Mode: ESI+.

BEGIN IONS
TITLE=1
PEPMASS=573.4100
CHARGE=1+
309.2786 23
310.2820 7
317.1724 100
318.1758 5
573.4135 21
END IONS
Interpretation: C33H58NaO6+; most likely C33H58O6 as [M+Na]+. No structure assigned. A better scan would help confirm this. (p = 0.83). Elutes at 6.2 min.
Annotated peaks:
309.2786: C20H37O2+
317.1724: C17H26NaO4+
573.4135: C33H58NaO6+ precursor

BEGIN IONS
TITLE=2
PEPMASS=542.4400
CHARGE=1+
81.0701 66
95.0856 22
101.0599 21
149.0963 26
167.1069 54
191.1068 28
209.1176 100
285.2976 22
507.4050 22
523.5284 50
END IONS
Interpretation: C31H60NO6+; most likely C31H56O6 as [M+NH4]+. No structure assigned. A better scan would help confirm this. (p = 0.75). Elutes at 6.2 min.
Annotated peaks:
81.0701: C6H9+
95.0856: C7H11+
101.0599: C5H9O2+
149.0963: C10H13O+
167.1069: C10H15O2+
191.1068: C12H15O2+
209.1176: C12H17O3+
507.4050: C31H55O5+ (loss of H2O + NH3)

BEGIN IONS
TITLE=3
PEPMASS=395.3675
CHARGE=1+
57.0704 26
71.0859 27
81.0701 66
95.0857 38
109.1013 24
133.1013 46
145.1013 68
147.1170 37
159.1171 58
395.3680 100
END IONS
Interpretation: C29H47+; most likely C29H50O2 as [M+H-2H2O]+. No structure assigned. Class: Steroids and steroid derivatives. (p = 0.86). Elutes at 6.3 min.
Annotated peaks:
57.0704: C4H9+
71.0859: C5H11+
81.0701: C6H9+
95.0857: C7H11+
109.1013: C8H13+
145.1013: C11H13+
147.1170: C11H15+
159.1171: C12H15+
395.3680: C29H47+ precursor

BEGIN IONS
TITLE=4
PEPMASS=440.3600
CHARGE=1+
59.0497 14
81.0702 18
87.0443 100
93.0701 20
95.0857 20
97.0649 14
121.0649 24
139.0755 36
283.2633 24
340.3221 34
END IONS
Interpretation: Fragments with one fitting formula: 121.0649 C8H9O+, 97.0649 C6H9O+, 95.0857 C7H11+, 93.0701 C7H9+, 87.0443 C4H7O2+, 81.0702 C6H9+, 59.0497 C3H7O+. No confident formula. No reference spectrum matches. Elutes at 6.3 min.

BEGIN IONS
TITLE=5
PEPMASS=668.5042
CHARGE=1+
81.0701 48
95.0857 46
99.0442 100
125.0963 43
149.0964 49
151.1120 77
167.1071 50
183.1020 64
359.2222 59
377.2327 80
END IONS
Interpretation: Fragments with one fitting formula: 151.1120 C10H15O+, 149.0964 C10H13O+, 99.0442 C5H7O2+, 95.0857 C7H11+, 81.0701 C6H9+. No confident formula. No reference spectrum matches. Elutes at 6.3 min.

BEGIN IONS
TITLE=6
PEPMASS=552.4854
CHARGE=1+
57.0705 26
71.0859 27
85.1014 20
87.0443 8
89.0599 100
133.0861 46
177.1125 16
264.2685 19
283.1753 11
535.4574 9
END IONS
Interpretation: C30H66NO7+; most likely C30H62O7 as [M+NH4]+. No structure assigned. (p = 0.71). Elutes at 6.2 min.
Chance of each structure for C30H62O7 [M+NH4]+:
CCCCCCCCCCCCCCCCCCOCCOCCOCCOCCOCCOCCO (0.38)
not listed (0.62)
Annotated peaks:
57.0705: C4H9+
71.0859: C5H11+
85.1014: C6H13+
87.0443: C4H7O2+
264.2685: C18H34N+
283.1753: C12H27O7+
535.4574: C30H63O7+ (loss of NH3)

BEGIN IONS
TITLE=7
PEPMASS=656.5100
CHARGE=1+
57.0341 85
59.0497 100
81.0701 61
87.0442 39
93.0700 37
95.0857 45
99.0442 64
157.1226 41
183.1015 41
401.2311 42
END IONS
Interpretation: [M+NH4]+ of C37H66O8; a weak lead is Squamostatin-A, CCCCCCC(O)CCCC(O)C1CCC(C(O)CCC(O)C2CCC(CCCCCCCCCC3=CC(C)OC3=O)O2)O1 or something close to it. Class: Fatty Acyls. (p = 0.51). Elutes at 6.3 min.
Annotated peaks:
57.0341: C3H5O+
59.0497: C3H7O+
81.0701: C6H9+
87.0442: C4H7O2+
93.0700: C7H9+
95.0857: C7H11+
99.0442: C5H7O2+
157.1226: C9H17O2+
183.1015: C10H15O3+

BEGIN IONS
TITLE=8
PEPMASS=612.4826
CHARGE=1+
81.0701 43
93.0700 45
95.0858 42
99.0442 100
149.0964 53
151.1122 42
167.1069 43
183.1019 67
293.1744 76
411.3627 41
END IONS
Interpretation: Best ion formula, uncertain: C35H66NO7+. (p = 0.58). Elutes at 6.2 min.
Annotated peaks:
81.0701: C6H9+
93.0700: C7H9+
95.0858: C7H11+
99.0442: C5H7O2+
149.0964: C10H13O+
151.1122: C10H15O+
167.1069: C10H15O2+
183.1019: C10H15O3+
293.1744: C17H25O4+

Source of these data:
Species: Homo sapiens
MS platform: Q Exactive
Preparation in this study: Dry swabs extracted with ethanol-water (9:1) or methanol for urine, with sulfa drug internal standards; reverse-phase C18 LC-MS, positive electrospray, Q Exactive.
Material: nasal cavity
Clinical group: healthy
Extract: ethanol-water (9:1)
Method: C18 positive ESI, Q Exactive
Title: Amerindians UrbanizationGradient
